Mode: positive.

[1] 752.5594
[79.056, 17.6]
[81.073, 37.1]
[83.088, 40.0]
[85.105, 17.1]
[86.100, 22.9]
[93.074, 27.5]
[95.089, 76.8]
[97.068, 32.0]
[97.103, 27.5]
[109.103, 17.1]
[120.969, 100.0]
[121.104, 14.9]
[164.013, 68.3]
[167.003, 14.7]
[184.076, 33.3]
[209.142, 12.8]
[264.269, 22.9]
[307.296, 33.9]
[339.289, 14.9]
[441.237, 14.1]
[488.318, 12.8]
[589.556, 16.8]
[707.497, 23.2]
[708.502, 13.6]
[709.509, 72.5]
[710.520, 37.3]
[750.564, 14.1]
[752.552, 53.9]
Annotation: A weak lead: PE O-36:2, C41H80NO7P, [M+Na]+. Observed at 7.1 min.
Peak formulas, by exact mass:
m/z 79.056 C6H7+
m/z 120.969 C2H2O4P+
m/z 184.076 C12H10NO+
m/z 307.296 C19H40NaO+
m/z 441.237 C21H39NaO6P+
m/z 488.318 C25H47NO6P+
m/z 707.497 C39H73NaO7P+
m/z 708.502 C38H72NNaO7P+
m/z 709.509 C39H75NaO7P+
m/z 752.552 precursor

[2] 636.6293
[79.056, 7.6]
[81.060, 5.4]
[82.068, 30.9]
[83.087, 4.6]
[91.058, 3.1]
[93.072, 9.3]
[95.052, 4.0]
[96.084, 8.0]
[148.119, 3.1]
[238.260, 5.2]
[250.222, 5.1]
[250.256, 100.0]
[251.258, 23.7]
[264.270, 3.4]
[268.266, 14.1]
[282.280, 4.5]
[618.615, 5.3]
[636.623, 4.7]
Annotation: Ion C41H82NO3+, likely [M+H]+ of C41H81NO3; structure open. Observed at 7.1 min.
Peak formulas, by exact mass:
m/z 83.087 C6H11+
m/z 93.072 C7H9+
m/z 250.256 C17H32N+
m/z 268.266 C17H34NO+
m/z 282.280 C18H36NO+
m/z 618.615 C41H80NO2+
m/z 636.623 precursor

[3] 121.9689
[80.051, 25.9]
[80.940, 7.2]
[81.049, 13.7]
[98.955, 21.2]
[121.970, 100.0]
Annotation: Reads as iron adduct ion (FeC4H4N+). This scan alone may not settle the call. Observed at 7.2 min.

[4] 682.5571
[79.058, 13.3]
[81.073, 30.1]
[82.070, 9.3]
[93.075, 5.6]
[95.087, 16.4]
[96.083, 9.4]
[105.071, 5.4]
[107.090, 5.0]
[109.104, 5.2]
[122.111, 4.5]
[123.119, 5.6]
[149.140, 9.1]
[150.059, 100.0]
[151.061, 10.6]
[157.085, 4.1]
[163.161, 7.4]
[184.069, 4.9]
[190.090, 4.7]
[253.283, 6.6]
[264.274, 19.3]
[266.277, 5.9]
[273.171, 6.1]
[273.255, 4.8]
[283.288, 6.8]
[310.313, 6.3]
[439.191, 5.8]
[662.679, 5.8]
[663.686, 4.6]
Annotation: Not annotated. Observed at 7.6 min.

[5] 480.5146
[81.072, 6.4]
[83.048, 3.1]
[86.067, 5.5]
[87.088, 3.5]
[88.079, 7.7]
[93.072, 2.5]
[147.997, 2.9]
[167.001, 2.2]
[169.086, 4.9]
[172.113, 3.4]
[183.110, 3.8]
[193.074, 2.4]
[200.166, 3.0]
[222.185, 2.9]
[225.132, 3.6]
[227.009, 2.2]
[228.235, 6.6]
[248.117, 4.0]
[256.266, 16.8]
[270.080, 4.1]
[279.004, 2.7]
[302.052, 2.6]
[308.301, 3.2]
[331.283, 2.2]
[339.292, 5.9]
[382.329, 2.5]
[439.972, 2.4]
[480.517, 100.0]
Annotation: Ion formula probably C32H66NO+. Observed at 7.7 min.

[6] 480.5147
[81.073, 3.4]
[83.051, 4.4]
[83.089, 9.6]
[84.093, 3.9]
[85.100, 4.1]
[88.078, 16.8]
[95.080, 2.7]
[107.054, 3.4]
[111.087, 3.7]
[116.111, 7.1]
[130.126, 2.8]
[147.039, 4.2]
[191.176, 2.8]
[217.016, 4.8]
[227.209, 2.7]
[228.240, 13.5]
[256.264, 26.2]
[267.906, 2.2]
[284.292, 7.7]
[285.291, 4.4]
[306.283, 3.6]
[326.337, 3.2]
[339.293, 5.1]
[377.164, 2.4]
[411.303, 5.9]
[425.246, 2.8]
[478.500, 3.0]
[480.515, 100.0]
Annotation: Ion formula probably C32H66NO+. Observed at 7.7 min.

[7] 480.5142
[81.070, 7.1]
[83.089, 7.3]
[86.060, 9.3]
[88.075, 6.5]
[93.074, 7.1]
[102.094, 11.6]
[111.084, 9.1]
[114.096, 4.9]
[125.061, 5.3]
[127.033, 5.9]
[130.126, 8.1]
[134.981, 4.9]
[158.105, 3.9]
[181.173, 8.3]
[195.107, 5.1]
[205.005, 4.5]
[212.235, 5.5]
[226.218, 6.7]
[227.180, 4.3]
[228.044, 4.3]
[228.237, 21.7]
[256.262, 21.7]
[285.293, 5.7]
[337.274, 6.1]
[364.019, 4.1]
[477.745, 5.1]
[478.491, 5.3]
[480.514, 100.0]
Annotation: Ion formula probably C32H66NO+. This scan alone may not settle the call. Observed at 7.8 min.

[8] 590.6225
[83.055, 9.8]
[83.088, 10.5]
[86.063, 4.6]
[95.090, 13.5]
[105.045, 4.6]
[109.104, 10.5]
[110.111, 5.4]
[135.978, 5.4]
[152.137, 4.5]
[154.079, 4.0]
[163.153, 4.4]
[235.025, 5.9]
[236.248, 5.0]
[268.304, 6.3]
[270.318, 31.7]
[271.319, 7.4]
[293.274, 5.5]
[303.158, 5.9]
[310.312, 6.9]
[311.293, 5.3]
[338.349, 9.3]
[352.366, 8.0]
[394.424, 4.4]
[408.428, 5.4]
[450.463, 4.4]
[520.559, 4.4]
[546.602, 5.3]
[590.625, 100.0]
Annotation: Ion formula probably C40H80NO+. Observed at 7.8 min.

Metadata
Organism or sample type: Mus musculus
MS platform: maXis
Material: ear tissue
Data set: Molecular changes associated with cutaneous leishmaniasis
